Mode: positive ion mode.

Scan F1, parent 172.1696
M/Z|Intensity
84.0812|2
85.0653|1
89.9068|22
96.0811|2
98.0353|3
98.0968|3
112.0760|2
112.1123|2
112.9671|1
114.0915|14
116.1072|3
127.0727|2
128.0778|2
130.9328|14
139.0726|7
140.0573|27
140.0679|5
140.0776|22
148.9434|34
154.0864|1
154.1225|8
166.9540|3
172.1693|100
Ion formula probably C10H22NO+. A better scan would help confirm this. Retention 0.7 min.

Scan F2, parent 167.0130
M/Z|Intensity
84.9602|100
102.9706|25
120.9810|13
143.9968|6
Likely inorganic or metal-containing ion. (p = 0.80). Retention 0.6 min.

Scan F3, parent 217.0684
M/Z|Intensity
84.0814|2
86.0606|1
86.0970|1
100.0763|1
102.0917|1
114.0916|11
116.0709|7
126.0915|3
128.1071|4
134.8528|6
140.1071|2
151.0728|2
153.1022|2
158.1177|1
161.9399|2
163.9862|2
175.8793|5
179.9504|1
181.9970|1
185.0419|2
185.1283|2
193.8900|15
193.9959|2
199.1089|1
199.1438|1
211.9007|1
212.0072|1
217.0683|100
Likely inorganic or metal-containing ion. A better scan would help confirm this. (p = 0.78). Retention 0.6 min.

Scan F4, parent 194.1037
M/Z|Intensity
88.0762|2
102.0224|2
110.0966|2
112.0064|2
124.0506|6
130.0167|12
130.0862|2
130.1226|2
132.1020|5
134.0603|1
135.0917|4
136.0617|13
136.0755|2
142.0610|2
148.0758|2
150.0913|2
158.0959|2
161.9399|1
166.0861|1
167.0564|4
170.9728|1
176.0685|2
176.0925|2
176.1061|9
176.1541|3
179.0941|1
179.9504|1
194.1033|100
Ion formula probably C8H12N5O+. A better scan would help confirm this. Retention 0.7 min.

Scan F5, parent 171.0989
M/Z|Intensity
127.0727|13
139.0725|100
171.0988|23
Likely 2-N-(methoxymethyl)-1,3,5-triazine-2,4,6-triamine, COCNc1nc(N)nc(N)n1 (C5H10N6O, [M+H]+). (p = 0.72). Retention 0.7 min.
Chance of each structure for C5H10N6O [M+H]+: 2-N-(methoxymethyl)-1,3,5-triazine-2,4,6-triamine, COCNc1nc(N)nc(N)n1: 72%; something else: 28%

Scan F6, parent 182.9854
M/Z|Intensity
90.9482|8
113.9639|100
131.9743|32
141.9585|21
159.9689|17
Likely inorganic or metal-containing ion. (p = 0.80). Retention 0.6 min.

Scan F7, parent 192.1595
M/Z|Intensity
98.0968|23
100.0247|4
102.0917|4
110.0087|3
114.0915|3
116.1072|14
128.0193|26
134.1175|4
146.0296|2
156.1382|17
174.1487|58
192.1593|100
Likely Triisopropanolamine, CC(O)CN(CC(C)O)CC(C)O (C9H21NO3, [M+H]+). Class: Organonitrogen compounds. (p = 0.72). Retention 0.7 min.
Chance of each structure for C9H21NO3 [M+H]+: Triisopropanolamine, CC(O)CN(CC(C)O)CC(C)O: 72%; something else: 28%
Peaks: 192.1593 C9H22NO3+ precursor; 174.1487 C9H20NO2+ (H2O lost); 156.1382 C9H18NO+ (2 H2O lost); 134.1175 C6H16NO2+ (C3H6O lost); 116.1072 C6H14NO+ (C3H8O2 lost); 114.0915 C6H12NO+ (C3H10O2 lost); 102.0917 C5H12NO+ (C4H10O2 lost); 98.0968 C6H12N+ (C3H10O3 lost)

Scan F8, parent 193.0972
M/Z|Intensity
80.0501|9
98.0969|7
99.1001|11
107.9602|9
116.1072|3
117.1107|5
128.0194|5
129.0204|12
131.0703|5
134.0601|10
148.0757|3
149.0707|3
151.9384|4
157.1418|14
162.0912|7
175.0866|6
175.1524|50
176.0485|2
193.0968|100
Ion formula probably C10H13N2O2+. Retention 0.6 min.

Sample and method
Source given for the study: environmental samples
Instrument: Q Exactive
Preparation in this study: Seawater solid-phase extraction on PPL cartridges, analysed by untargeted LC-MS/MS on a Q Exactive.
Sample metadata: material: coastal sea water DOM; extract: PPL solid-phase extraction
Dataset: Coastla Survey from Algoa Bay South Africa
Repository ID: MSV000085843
